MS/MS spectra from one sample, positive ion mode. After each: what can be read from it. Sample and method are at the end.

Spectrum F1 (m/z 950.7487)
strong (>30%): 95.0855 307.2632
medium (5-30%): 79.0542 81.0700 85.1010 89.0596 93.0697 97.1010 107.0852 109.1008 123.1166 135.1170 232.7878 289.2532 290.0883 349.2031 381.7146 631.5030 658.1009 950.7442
Fragments with one fitting formula: 135.1170 C10H15+, 123.1166 C9H15+, 109.1008 C8H13+, 107.0852 C8H11+, 97.1010 C7H13+, 95.0855 C7H11+, 93.0697 C7H9+, 89.0596 C4H9O2+, 85.1010 C6H13+, 81.0700 C6H9+, 79.0542 C6H7+. Possible markers: 89.0596 (polyethylene glycol unit). Observed at 566 s.

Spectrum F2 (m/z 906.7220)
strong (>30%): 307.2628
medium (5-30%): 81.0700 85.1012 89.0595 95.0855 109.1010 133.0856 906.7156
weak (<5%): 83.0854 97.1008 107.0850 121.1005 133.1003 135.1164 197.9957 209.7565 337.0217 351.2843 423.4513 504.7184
Fragments with one fitting formula: 133.0856 C6H13O3+, 109.1010 C8H13+, 95.0855 C7H11+, 89.0595 C4H9O2+, 85.1012 C6H13+, 81.0700 C6H9+. Possible markers: 89.0595 (polyethylene glycol unit). Observed at 569 s.

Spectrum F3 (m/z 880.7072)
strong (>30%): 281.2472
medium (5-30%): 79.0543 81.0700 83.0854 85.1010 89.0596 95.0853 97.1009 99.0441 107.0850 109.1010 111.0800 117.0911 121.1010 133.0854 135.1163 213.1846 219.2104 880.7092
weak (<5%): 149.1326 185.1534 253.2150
Fragments with one fitting formula: 135.1163 C10H15+, 133.0854 C6H13O3+, 121.1010 C9H13+, 117.0911 C6H13O2+, 111.0800 C7H11O+, 109.1010 C8H13+, 107.0850 C8H11+, 99.0441 C5H7O2+, 97.1009 C7H13+, 95.0853 C7H11+, 89.0596 C4H9O2+, 85.1010 C6H13+, 83.0854 C6H11+, 81.0700 C6H9+, 79.0543 C6H7+. Possible markers: 89.0596 (polyethylene glycol unit). Observed at 569 s.

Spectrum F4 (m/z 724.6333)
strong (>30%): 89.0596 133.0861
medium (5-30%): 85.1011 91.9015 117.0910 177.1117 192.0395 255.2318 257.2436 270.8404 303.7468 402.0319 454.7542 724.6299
Fragments with one fitting formula: 133.0861 C6H13O3+, 117.0910 C6H13O2+, 89.0596 C4H9O2+, 85.1011 C6H13+. Possible markers: 133.0861 (polyethylene glycol unit), 89.0596 (polyethylene glycol unit). Observed at 568 s.

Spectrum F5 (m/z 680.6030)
strong (>30%): 89.0596 133.0858
medium (5-30%): 85.1011 [C6H13+] 117.0908 [C6H13O2+] 177.1117 301.2726 [C18H37O3+] 306.1007 327.2001 [C14H31O8+] 495.3885 [C26H55O8+ (loss of C12H27N)] 680.5999 [precursor]
weak (<5%): 87.0438 [C4H7O2+] 99.1165 [C7H15+] 257.2422 276.8928
C38H82NO8+; most likely C38H78O8 as [M+NH4]+. No structure assigned. Observed at 572 s.
Candidates for C38H78O8 [M+NH4]+, with the chance of each: CCCCCCCCCCCCCCCCCCCCCCCCOCCOCCOCCOCCOCCOCCOCCO (in silico) (0.17) | none of these (0.83)

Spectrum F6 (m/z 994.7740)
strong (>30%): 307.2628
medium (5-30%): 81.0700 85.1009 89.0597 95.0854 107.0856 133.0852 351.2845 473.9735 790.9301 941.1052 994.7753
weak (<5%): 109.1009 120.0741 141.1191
Fragments with one fitting formula: 107.0856 C8H11+, 95.0854 C7H11+, 89.0597 C4H9O2+, 85.1009 C6H13+, 81.0700 C6H9+. Possible markers: 89.0597 (polyethylene glycol unit). Observed at 564 s.

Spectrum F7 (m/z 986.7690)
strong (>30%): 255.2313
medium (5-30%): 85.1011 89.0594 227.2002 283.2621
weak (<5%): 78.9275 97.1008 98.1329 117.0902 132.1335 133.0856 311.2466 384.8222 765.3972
Fragments with one fitting formula: 89.0594 C4H9O2+, 85.1011 C6H13+. Observed at 556 s.

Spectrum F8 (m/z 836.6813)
strong (>30%): 281.2473 [C18H33O2+]
medium (5-30%): 81.0700 [C6H9+] 83.0856 [C6H11+] 85.1013 [C6H13+] 89.0597 95.0854 [C7H11+] 97.1011 [C7H13+] 109.1009 [C8H13+] 121.1008 [C9H13+] 135.1168 [C10H15+] 219.2100 [C16H27+] 309.2783 [C20H37O2+] 836.6797 [precursor]
weak (<5%): 93.9118 123.1165 124.9924 133.0862 185.1538 213.1849 [C13H25O2+] 253.1717 279.1373 576.2515
Ion formula probably C46H94NO11+. This ion alone may not settle the call. Observed at 571 s.

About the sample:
Organism listed for the study: Homo sapiens
Acquired on: Q Exactive
Setting: house
Material: surface swab
Extract: ethanol
Title: Homechem LCMS data
